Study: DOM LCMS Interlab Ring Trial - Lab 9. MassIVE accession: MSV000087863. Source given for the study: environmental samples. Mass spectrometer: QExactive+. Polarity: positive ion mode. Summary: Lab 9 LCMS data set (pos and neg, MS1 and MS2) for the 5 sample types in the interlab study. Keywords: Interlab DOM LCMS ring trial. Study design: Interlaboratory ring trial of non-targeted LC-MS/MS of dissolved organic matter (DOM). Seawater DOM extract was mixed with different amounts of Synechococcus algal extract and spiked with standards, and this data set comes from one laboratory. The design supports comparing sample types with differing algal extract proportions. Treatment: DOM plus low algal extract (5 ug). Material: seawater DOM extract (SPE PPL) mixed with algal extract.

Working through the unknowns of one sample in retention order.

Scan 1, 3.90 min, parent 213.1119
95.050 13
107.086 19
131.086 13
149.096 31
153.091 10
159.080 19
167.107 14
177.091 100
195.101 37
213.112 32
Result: Likely formula C11H16O4 ([M+H]+, ion C11H17O4+).
Peak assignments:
- 213.112 = C11H17O4+ precursor
- 195.101 = C11H15O3+ loss of H2O
- 177.091 = C11H13O2+ loss of 2 H2O
- 167.107 = C10H15O2+ loss of CH2O2
- 159.080 = C11H11O+ loss of 3 H2O
- 153.091 = C9H13O2+ loss of C2H4O2
- 149.096 = C10H13O+ loss of CH2O2 + H2O
- 131.086 = C10H11+ loss of CH6O4
- 107.086 = C8H11+ loss of C3H6O4
- 95.050 = C6H7O+ loss of C5H10O3

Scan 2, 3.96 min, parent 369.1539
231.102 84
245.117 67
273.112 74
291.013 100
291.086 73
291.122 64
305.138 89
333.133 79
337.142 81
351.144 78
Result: Composition C18H25O8+; not identified further.

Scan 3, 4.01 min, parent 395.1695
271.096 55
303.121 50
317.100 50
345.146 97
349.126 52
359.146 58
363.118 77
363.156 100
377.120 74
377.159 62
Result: Likely formula C20H26O8 ([M+H]+, ion C20H27O8+).

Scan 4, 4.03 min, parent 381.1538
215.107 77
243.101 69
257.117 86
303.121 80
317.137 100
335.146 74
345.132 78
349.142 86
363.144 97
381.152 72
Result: Likely formula C19H24O8 ([M+H]+, ion C19H25O8+).

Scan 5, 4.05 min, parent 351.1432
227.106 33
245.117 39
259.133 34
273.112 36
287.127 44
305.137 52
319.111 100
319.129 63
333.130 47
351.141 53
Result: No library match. No formula scored well. Mass differences fit CH2O2 + H2O to 287.127.

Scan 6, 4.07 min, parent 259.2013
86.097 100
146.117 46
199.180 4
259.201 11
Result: Tentatively Leu-leu-ome, COC(=O)C(CC(C)C)NC(=O)C(N)CC(C)C or a related isomer (C13H26N2O3, [M+H]+). Class: Carboxylic acids and derivatives.
Peak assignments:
- 259.201 = C13H27N2O3+ precursor
- 146.117 = C7H16NO2+ loss of C6H11NO
- 86.097 = C5H12N+ loss of C8H15NO3
Ranked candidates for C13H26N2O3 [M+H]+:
- Leu-leu-ome, COC(=O)C(CC(C)C)NC(=O)C(N)CC(C)C, p=52%
- other, p=48%

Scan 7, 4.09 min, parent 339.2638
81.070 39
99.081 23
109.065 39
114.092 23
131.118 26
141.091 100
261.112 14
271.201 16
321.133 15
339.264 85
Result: Ion formula probably C19H35N2O3+.
Peak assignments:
- 339.264 = C19H35N2O3+ precursor
- 271.201 = C14H27N2O3+ loss of C5H8
- 141.091 = C8H13O2+ loss of C11H22N2O
- 131.118 = C6H15N2O+
- 114.092 = C6H12NO+
- 109.065 = C7H9O+
- 99.081 = C6H11O+
- 81.070 = C6H9+

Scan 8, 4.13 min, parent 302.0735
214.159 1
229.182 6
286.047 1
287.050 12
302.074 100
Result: Ion formula probably C16H13O6+. The selected precursor is its M+1 isotope peak.

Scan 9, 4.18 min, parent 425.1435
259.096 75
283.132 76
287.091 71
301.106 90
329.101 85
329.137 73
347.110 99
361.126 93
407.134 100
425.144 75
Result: Composition C20H25O10+; not identified further. A better scan would help confirm this.

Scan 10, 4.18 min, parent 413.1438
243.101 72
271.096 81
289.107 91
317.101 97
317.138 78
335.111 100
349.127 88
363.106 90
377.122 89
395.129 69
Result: Likely formula C19H24O10 ([M+H]+, ion C19H25O10+).

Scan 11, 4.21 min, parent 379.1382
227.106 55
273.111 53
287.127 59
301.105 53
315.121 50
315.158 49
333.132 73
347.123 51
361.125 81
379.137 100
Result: Composition C19H23O8+; not identified further. A better scan would help confirm this.

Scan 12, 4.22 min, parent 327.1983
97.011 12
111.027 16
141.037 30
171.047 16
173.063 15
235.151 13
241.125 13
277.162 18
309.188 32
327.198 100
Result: Composition C18H31O3S+; not identified further.
Peak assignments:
- 327.198 = C18H31O3S+ precursor
- 241.125 = C13H21O2S+ loss of C5H10O
- 235.151 = C15H23S+ loss of C3H8O3
- 173.063 = C8H13O2S+ loss of C10H18O
- 171.047 = C8H11O2S+ loss of C10H20O
- 141.037 = C7H9OS+ loss of C11H22O2
- 111.027 = C6H7S+
- 97.011 = C5H5S+

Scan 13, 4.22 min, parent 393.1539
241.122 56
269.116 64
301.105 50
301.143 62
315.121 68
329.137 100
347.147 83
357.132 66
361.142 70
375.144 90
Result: Ion formula probably C20H25O8+.

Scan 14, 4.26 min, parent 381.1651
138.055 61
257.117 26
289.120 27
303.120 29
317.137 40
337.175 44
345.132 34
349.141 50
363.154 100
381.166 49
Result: Ion formula probably C18H25N2O7+.

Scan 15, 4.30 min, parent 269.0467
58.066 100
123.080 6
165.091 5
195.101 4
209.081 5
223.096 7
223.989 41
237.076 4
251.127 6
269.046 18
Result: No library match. No formula scored well. Mass differences fit C2H7N to 223.989. By mass alone: 123.080 C8H11O+.

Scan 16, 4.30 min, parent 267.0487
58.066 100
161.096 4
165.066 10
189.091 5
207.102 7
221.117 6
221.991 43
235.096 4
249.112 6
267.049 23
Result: Tentatively 5-Bromo-DMT, CN(C)CCc1c[nH]c2ccc(Br)cc12 or a related isomer (C12H15BrN2, [M+H]+).
Peak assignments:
- 267.049 = C12H16BrN2+ precursor
- 221.991 = C10H9BrN+ loss of C2H7N
- 58.066 = C3H8N+
Ranked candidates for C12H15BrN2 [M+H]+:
- 5-Bromo-DMT, CN(C)CCc1c[nH]c2ccc(Br)cc12, p=35%
- 2-(6-bromo-1H-indol-3-yl)-N,N-dimethylethanamine, CN(C)CCc1c[nH]c2cc(Br)ccc12, p=5%
- other, p=60%

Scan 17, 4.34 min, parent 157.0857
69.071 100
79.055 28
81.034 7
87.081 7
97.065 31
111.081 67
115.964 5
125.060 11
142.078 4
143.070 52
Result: Likely formula C8H12O3 ([M+H]+, ion C8H13O3+).
Peak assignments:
- 143.070 = C7H11O3+ loss of CH2
- 125.060 = C7H9O2+ loss of CH4O
- 111.081 = C7H11O+ loss of CH2O2
- 97.065 = C6H9O+ loss of C2H4O2
- 87.081 = C5H11O+ loss of C3H2O2
- 81.034 = C5H5O+ loss of C3H8O2
- 79.055 = C6H7+ loss of C2H6O3
- 69.071 = C5H9+ loss of C3H4O3

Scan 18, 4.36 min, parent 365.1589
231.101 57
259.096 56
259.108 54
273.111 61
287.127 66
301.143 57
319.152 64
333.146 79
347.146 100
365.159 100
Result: Likely formula C19H24O7 ([M+H]+, ion C19H25O7+).

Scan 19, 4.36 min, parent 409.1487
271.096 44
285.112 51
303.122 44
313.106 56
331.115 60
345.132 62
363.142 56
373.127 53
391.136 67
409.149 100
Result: Composition C20H25O9+; not identified further. A better scan would help confirm this.

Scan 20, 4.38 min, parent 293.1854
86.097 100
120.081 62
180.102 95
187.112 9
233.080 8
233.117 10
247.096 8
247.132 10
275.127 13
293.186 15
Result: Tentatively COC(=O)C(Cc1ccccc1)NC(=O)C(N)CC(C)C or a related isomer (C16H24N2O3, [M+H]+). Class: Carboxylic acids and derivatives.
Peak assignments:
- 293.186 = C16H25N2O3+ precursor
- 233.117 = C14H17O3+ loss of C2H8N2
- 187.112 = C13H15O+ loss of C3H10N2O2
- 180.102 = C10H14NO2+ loss of C6H11NO
- 120.081 = C8H10N+ loss of C8H15NO3
- 86.097 = C5H12N+
Ranked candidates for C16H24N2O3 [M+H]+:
- COC(=O)C(Cc1ccccc1)NC(=O)C(N)CC(C)C, p=39%
- other, p=61%

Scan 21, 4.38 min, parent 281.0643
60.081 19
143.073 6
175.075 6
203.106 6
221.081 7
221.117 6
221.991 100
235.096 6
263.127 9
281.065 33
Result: Likely formula C13H18BrN2 ([M]+, ion C13H18BrN2+).
Peak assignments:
- 281.065 = C13H18BrN2+ precursor
- 221.991 = C10H9BrN+ loss of C3H9N
- 60.081 = C3H10N+
Ranked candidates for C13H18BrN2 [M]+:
- 2-(5-bromo-1H-indol-3-yl)ethyl-trimethylazanium, C[N+](C)(C)CCc1c[nH]c2ccc(Br)cc12, p=16%
- C[N+](C)(C)CCc1c[nH]c2cc(Br)ccc12 (in silico), p=5%
- other, p=79%

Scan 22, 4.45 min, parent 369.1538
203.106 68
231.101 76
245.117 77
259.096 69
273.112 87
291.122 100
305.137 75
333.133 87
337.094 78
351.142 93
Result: Likely formula C18H24O8 ([M+H]+, ion C18H25O8+).
Peak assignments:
- 259.096 = C15H15O4+ loss of C3H10O4
- 245.117 = C15H17O3+ loss of C3H8O5
- 231.101 = C14H15O3+ loss of C4H10O5
- 203.106 = C13H15O2+ loss of C5H10O6

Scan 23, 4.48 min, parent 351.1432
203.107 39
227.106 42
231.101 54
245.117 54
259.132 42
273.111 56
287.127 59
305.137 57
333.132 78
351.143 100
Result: Likely formula C18H22O7 ([M+H]+, ion C18H23O7+).
Peak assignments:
- 351.143 = C18H23O7+ precursor
- 245.117 = C15H17O3+ loss of C3H6O4
- 231.101 = C14H15O3+ loss of C4H8O4
- 227.106 = C15H15O2+ loss of C3H8O5
- 203.107 = C13H15O2+ loss of C5H8O5

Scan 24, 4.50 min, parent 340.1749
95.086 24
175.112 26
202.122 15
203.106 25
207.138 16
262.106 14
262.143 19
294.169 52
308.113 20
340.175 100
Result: Likely formula C17H25NO6 ([M+H]+, ion C17H26NO6+). Class: Carboxylic acids and derivatives.
Peak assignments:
- 340.175 = C17H26NO6+ precursor
- 262.143 = C15H20NO3+ loss of C2H6O3
- 207.138 = C13H19O2+ loss of C4H7NO4
- 203.106 = C13H15O2+ loss of C4H11NO4
- 202.122 = C13H16NO+ loss of C4H10O5
- 175.112 = C12H15O+ loss of C5H11NO5
- 95.086 = C7H11+

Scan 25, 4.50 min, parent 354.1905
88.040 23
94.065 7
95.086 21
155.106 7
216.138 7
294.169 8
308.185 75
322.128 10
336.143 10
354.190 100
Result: Likely formula C18H27NO6 ([M+H]+, ion C18H28NO6+).

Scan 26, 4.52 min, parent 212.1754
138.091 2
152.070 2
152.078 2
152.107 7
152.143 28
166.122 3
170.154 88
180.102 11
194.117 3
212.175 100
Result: Likely formula C11H21N3O ([M+H]+, ion C11H22N3O+).
Peak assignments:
- 212.175 = C11H22N3O+ precursor
- 170.154 = C10H20NO+ loss of CH2N2
- 152.143 = C10H18N+ loss of CH4N2O
- 152.107 = C9H14NO+ loss of C2H8N2

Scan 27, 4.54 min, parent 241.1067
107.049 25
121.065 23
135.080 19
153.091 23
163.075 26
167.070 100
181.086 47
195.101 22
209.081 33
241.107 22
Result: Likely formula C12H16O5 ([M+H]+, ion C12H17O5+).
Peak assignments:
- 241.107 = C12H17O5+ precursor
- 209.081 = C11H13O4+ loss of CH4O
- 195.101 = C11H15O3+ loss of CH2O2
- 181.086 = C10H13O3+ loss of C2H4O2
- 167.070 = C9H11O3+ loss of C3H6O2
- 163.075 = C10H11O2+ loss of C2H6O3
- 153.091 = C9H13O2+ loss of C3H4O3
- 135.080 = C9H11O+ loss of C3H6O4
- 121.065 = C8H9O+ loss of C4H8O4
- 107.049 = C7H7O+ loss of C5H10O4

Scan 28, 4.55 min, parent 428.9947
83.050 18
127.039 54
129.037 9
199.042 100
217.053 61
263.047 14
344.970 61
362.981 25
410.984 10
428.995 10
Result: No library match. No formula scored well. By mass alone: 127.039 C6H7O3+, 83.050 C5H7O+.

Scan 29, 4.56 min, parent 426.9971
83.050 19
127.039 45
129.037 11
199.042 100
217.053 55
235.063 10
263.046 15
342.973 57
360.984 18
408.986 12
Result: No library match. No formula scored well. By mass alone: 127.039 C6H7O3+, 83.050 C5H7O+.

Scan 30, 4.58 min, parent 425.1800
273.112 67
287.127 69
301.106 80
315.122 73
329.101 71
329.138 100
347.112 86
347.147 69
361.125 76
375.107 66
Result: Likely formula C21H28O9 ([M+H]+, ion C21H29O9+).

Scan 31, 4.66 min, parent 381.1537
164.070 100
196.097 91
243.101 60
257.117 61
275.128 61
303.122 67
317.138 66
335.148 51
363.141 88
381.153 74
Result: Likely formula C19H24O8 ([M+H]+, ion C19H25O8+).
Peak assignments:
- 381.153 = C19H25O8+ precursor
- 275.128 = C16H19O4+ loss of C3H6O4
- 257.117 = C16H17O3+ loss of C3H8O5
- 243.101 = C15H15O3+ loss of C4H10O5

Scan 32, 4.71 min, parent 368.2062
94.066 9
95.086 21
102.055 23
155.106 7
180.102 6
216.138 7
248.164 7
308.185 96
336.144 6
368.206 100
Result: Likely formula C19H29NO6 ([M+H]+, ion C19H30NO6+).

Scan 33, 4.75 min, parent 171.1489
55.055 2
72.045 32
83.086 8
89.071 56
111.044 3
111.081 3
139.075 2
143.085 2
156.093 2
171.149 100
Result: Tentatively 3-Cyclohexyl-1,1-dimethylurea, CN(C)C(=O)NC1CCCCC1 or a related isomer (C9H18N2O, [M+H]+).
Peak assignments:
- 171.149 = C9H19N2O+ precursor
- 111.081 = C7H11O+ loss of C2H8N2
- 89.071 = C3H9N2O+ loss of C6H10
- 83.086 = C6H11+ loss of C3H8N2O
- 72.045 = C3H6NO+ loss of C6H13N
- 55.055 = C4H7+ loss of C5H12N2O
Ranked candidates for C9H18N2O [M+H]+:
- 3-Cyclohexyl-1,1-dimethylurea, CN(C)C(=O)NC1CCCCC1, p=33%
- other, p=67%

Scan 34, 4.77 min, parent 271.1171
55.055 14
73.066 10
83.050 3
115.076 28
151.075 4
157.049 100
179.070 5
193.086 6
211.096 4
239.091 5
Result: Likely formula C13H18O6 ([M+H]+, ion C13H19O6+).
Peak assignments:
- 239.091 = C12H15O5+ loss of CH4O
- 211.096 = C11H15O4+ loss of C2H4O2
- 193.086 = C11H13O3+ loss of C2H6O3
- 179.070 = C10H11O3+ loss of C3H8O3
- 157.049 = C7H9O4+ loss of C6H10O2
- 115.076 = C6H11O2+ loss of C7H8O4
- 73.066 = C4H9O+ loss of C9H10O5
